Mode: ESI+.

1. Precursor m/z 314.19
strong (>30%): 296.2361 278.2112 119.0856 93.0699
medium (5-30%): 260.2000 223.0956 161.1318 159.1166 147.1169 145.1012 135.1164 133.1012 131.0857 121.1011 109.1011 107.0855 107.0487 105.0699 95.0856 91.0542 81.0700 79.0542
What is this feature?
Small ions: 147.1169 C11H15+, 135.1164 C10H15+, 133.1012 C10H13+, 131.0857 C10H11+, 121.1011 C9H13+, 119.0856 C9H11+, 109.1011 C8H13+, 107.0855 C8H11+, 105.0699 C8H9+, 95.0856 C7H11+, 93.0699 C7H9+, 91.0542 C7H7+, 81.0700 C6H9+, 79.0542 C6H7+. Possible markers: 91.0542 (benzyl or tropylium). RT = 463 s

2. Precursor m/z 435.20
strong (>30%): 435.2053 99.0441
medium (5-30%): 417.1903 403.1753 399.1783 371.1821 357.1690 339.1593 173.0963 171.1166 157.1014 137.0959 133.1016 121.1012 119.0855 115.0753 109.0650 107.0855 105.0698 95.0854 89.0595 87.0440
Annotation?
Small ions: 171.1166 C13H15+, 157.1014 C12H13+, 137.0959 C9H13O+, 133.1016 C10H13+, 121.1012 C9H13+, 119.0855 C9H11+, 115.0753 C6H11O2+, 109.0650 C7H9O+, 107.0855 C8H11+, 105.0698 C8H9+, 99.0441 C5H7O2+, 95.0854 C7H11+, 89.0595 C4H9O2+, 87.0440 C4H7O2+. Possible markers: 89.0595 (polyethylene glycol unit). RT = 472 s

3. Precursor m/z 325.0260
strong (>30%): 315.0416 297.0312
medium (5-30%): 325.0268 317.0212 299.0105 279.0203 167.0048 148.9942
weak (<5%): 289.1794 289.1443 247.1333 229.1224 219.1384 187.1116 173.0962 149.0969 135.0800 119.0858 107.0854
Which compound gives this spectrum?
Likely calcium adduct ion: CaC9H17O8S+. RT = 490 s

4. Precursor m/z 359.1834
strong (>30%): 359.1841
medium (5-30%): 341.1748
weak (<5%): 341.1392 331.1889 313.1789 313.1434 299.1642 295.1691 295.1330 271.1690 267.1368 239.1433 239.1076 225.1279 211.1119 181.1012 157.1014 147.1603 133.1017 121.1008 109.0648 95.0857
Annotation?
Small ions: 157.1014 C12H13+, 147.1603 C6H19N4+, 133.1017 C10H13+, 121.1008 C9H13+, 109.0648 C7H9O+, 95.0857 C7H11+. RT = 447 s

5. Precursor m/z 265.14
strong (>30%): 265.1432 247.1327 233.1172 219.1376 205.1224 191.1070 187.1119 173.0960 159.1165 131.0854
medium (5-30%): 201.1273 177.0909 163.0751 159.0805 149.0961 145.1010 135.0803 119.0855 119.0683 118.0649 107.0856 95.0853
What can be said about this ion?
Small ions: 107.0856 C8H11+, 95.0853 C7H11+. RT = 465 s

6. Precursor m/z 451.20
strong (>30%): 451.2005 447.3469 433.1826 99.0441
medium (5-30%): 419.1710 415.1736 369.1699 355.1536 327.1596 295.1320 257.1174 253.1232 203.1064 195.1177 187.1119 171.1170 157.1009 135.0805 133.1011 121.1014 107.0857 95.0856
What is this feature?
Small ions: 171.1170 C13H15+, 157.1009 C12H13+, 135.0805 C9H11O+, 133.1011 C10H13+, 121.1014 C9H13+, 107.0857 C8H11+, 99.0441 C5H7O2+, 95.0856 C7H11+. RT = 426 s

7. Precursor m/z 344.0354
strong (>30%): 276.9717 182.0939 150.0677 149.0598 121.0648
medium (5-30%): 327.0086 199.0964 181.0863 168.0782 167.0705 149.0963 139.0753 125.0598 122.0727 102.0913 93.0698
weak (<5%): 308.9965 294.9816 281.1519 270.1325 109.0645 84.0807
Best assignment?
Small ions: 125.0598 C7H9O2+, 121.0648 C8H9O+, 102.0913 C5H12NO+, 93.0698 C7H9+. RT = 459 s

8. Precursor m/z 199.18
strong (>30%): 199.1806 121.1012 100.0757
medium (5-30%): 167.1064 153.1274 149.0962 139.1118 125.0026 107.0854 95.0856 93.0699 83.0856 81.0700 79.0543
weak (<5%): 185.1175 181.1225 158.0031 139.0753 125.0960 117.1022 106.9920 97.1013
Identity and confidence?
Small ions: 153.1274 C10H17O+, 139.1118 C9H15O+, 125.0960 C8H13O+, 117.1022 C5H13N2O+, 100.0757 C5H10NO+, 95.0856 C7H11+, 83.0856 C6H11+, 81.0700 C6H9+. RT = 455 s

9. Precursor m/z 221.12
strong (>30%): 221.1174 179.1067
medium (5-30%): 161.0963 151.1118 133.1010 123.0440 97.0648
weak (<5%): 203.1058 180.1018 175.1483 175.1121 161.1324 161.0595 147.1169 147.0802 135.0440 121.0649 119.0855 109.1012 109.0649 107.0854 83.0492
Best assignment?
Unknown. RT = 490 s

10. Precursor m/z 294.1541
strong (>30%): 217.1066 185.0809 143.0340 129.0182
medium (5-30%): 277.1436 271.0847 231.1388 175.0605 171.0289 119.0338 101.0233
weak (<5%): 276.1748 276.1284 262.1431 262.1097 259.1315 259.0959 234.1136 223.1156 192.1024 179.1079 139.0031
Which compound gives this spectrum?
Small ions: 119.0338 C4H7O4+, 101.0233 C4H5O3+. RT = 434 s

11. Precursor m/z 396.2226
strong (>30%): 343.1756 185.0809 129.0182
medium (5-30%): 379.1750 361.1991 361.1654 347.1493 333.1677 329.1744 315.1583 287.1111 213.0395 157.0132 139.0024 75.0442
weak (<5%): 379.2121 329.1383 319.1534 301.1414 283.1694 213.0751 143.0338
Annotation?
Small ions: 157.0132 C6H5O5+, 129.0182 C5H5O4+, 75.0442 C3H7O2+. RT = 474 s

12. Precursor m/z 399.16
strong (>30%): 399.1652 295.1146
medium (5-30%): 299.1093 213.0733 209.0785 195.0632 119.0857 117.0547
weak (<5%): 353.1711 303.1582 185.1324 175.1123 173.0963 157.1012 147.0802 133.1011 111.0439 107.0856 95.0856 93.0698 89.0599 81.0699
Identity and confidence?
Small ions: 157.1012 C12H13+, 133.1011 C10H13+, 119.0857 C9H11+, 117.0547 C5H9O3+, 111.0439 C6H7O2+, 107.0856 C8H11+, 95.0856 C7H11+, 93.0698 C7H9+, 89.0599 C4H9O2+, 81.0699 C6H9+. RT = 453 s

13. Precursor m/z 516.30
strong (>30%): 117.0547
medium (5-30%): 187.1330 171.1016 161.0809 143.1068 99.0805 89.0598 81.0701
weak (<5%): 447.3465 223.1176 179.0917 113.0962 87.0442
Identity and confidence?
Small ions: 171.1016 C9H15O3+, 161.0809 C7H13O4+, 143.1068 C8H15O2+, 117.0547 C5H9O3+, 99.0805 C6H11O+, 89.0598 C4H9O2+, 81.0701 C6H9+. RT = 417 s

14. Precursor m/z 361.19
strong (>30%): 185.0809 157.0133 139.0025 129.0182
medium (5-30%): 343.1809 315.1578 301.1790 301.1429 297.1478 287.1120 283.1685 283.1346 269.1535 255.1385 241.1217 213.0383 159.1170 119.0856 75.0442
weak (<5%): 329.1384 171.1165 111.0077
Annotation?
Small ions: 159.1170 C12H15+, 157.0133 C6H5O5+, 129.0182 C5H5O4+, 119.0856 C9H11+, 75.0442 C3H7O2+. RT = 474 s

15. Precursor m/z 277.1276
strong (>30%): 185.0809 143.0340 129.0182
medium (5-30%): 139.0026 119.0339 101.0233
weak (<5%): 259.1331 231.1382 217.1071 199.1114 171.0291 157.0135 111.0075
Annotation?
Small ions: 143.0340 C6H7O4+, 129.0182 C5H5O4+, 119.0339 C4H7O4+, 101.0233 C4H5O3+. RT = 434 s

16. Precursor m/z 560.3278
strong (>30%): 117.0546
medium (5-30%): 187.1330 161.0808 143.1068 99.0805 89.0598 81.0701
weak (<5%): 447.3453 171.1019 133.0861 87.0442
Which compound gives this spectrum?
Small ions: 161.0808 C7H13O4+, 143.1068 C8H15O2+, 117.0546 C5H9O3+, 99.0805 C6H11O+, 89.0598 C4H9O2+, 81.0701 C6H9+. RT = 423 s

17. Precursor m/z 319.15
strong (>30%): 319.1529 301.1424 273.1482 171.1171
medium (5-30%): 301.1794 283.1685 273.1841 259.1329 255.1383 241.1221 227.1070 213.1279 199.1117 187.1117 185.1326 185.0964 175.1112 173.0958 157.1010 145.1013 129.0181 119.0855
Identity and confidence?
Small ions: 157.1010 C12H13+, 145.1013 C11H13+, 119.0855 C9H11+. RT = 473 s

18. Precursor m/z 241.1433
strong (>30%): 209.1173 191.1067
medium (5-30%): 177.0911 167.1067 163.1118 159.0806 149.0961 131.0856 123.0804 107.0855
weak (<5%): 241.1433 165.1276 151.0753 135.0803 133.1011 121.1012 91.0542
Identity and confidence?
Small ions: 163.1118 C11H15O+, 149.0961 C10H13O+, 123.0804 C8H11O+, 107.0855 C8H11+. RT = 475 s

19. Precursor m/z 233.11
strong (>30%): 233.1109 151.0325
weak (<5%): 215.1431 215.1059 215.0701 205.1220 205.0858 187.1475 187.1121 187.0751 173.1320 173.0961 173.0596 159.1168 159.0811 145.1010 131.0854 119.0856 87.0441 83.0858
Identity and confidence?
Small ions: 173.1320 C13H17+, 159.1168 C12H15+. RT = 432 s

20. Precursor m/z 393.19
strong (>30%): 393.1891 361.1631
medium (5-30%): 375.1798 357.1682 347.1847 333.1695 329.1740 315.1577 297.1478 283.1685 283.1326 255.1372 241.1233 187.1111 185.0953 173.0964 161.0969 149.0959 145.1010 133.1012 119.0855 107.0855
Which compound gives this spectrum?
Small ions: 149.0959 C10H13O+, 145.1010 C11H13+, 133.1012 C10H13+, 119.0855 C9H11+, 107.0855 C8H11+. RT = 485 s

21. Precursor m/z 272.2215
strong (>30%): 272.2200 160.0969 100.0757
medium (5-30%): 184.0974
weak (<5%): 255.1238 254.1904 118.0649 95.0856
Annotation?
Small ions: 160.0969 C7H14NO3+, 100.0757 C5H10NO+. RT = 431 s

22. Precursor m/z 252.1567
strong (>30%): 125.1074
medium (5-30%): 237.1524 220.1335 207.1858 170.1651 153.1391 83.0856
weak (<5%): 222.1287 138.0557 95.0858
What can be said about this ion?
Small ions: 170.1651 C9H20N3+, 83.0856 C6H11+. RT = 451 s

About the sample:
Source given for the study: environmental samples
Acquired on: Q Exactive
Preparation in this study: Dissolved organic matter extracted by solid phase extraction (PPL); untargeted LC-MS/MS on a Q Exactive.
This injection: setting: coral reef incubation experiment; material: coral reef dissolved organic matter (PPL extract); extract: solid phase extraction PPL
Project: Coral reef DOM - REACTOME Hawaii 2017
